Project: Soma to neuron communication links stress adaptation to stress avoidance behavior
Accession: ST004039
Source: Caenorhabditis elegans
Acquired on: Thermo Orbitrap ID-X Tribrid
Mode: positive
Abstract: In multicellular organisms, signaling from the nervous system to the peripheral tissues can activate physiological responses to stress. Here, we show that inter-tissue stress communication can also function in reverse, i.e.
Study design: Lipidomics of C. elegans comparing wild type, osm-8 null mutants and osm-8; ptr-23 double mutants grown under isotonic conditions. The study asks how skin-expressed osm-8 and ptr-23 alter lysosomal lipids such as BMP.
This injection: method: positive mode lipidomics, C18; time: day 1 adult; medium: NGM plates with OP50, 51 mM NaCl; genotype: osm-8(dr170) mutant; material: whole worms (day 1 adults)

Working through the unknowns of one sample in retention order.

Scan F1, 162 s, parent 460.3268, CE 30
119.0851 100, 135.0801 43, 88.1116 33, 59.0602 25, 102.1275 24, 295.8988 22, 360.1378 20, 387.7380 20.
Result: Candidate ion formulas, none certain: C24H46NO7+ (score 0.71, explains 59%). Assuming C24H46NO7+: fragment formulas: 135.0801 C9H11O+, 119.0851 C9H11+. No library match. The spectrum may be mixed.

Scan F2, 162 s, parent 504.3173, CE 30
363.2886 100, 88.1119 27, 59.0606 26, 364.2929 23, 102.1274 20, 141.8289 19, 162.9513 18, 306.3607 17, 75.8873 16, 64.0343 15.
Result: Small ions: 102.1274 C6H16N+, 88.1119 C5H14N+, 59.0606 C2H7N2+. No formula scored well. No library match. The spectrum may be mixed.

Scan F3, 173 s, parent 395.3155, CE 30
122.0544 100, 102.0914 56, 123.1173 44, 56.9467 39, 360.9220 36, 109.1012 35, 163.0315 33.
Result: Tentative composition C24H43O4+. This ion alone may not settle the call. Much of the strong signal is not assigned to this ion. The spectrum may be mixed.

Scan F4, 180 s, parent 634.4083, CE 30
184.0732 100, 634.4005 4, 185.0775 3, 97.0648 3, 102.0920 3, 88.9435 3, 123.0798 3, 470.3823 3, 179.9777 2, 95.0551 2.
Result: Tentatively the lipid PS 26:0 (C32H62NO10P, [M+H-H2O]+). Estimated probability 0.64.
Peak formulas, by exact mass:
  184.0732: C5H15NO4P+
  634.4005: C32H61NO9P+ (precursor)

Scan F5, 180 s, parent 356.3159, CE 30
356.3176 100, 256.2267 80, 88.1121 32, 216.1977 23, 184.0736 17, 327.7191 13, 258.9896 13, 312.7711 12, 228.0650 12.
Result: Candidate ion formulas, none certain: C21H42NO3+ (score 0.70, explains 39%). Assuming C21H42NO3+: peaks explained: 256.2267 C15H30NO2+, 88.1121 C5H14N+. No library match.

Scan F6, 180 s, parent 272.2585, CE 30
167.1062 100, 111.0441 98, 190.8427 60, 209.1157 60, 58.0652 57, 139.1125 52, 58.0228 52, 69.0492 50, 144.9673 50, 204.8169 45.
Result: Tentative composition C16H34NO2+. Much of the strong signal is not assigned to this ion. The spectrum may be mixed.

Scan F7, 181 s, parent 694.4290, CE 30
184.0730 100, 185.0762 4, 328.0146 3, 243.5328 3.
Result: Tentative composition C34H65NO11P+. This ion alone may not settle the call. Estimated probability 0.75.
Peak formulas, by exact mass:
  184.0730: C5H15NO4P+

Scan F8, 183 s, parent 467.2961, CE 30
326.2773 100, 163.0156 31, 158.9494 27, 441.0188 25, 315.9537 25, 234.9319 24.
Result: Tentative composition C22H45NO7P+. The selected precursor is its M+1 isotope peak.

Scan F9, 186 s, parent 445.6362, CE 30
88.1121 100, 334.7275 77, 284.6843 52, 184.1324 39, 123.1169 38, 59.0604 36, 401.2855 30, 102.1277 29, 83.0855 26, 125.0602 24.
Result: Small ions: 123.1169 C9H15+, 102.1277 C6H16N+, 88.1121 C5H14N+, 83.0855 C6H11+, 59.0604 C2H7N2+. No formula scored well. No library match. The spectrum may be mixed.

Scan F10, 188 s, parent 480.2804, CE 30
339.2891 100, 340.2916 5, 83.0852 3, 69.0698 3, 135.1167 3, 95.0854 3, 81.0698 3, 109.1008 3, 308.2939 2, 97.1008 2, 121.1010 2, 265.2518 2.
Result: Tentative composition C22H42NO10+. This spectrum alone may not be enough to confirm it. Estimated probability 0.63. The spectrum may be mixed.
Peak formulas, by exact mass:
  339.2891: C21H39O3+

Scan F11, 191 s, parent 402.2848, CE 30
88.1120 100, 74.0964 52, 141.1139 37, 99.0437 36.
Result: Tentative composition C21H40NO6+. Estimated probability 0.51. The spectrum may be mixed.
Peak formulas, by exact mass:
  74.0964: C4H12N+
  88.1120: C5H14N+
  99.0437: C5H7O2+

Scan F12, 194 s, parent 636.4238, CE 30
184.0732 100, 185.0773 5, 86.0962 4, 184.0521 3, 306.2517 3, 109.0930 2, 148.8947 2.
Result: Ion C32H63NO9P+, likely [M+H]+ of C32H62NO9P; structure open. Likely class: Glycerophospholipids. Estimated probability 0.84. The spectrum may be mixed.
Peak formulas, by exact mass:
  184.0732: C5H15NO4P+

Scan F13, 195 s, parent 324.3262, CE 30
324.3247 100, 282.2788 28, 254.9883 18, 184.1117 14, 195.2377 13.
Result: Composition C21H42NO+; not identified further. This scan alone may not settle the call.

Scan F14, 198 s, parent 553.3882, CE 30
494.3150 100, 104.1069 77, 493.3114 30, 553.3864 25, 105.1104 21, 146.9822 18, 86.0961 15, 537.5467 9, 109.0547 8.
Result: Mass differences fit C3H9N to 494.3150. Small ions: 104.1069 C5H14NO+, 86.0961 C5H12N+. Commonly read as 104.1069 (choline), though other structures fit. No formula scored well. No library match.

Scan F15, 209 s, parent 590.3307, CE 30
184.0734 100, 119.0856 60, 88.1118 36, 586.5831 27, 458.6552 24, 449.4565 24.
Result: Small ions: 119.0856 C9H11+, 88.1118 C5H14N+. Candidate ion formulas, none certain: C25H53NO12P+ (score 0.17, explains 61%). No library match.

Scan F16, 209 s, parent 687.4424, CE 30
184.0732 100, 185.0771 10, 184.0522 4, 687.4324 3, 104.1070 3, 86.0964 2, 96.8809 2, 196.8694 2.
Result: Probably PS O-30:4, C36H64NO9P, as [M+H]+. The selected precursor is its M+1 isotope peak. Estimated probability 0.79.
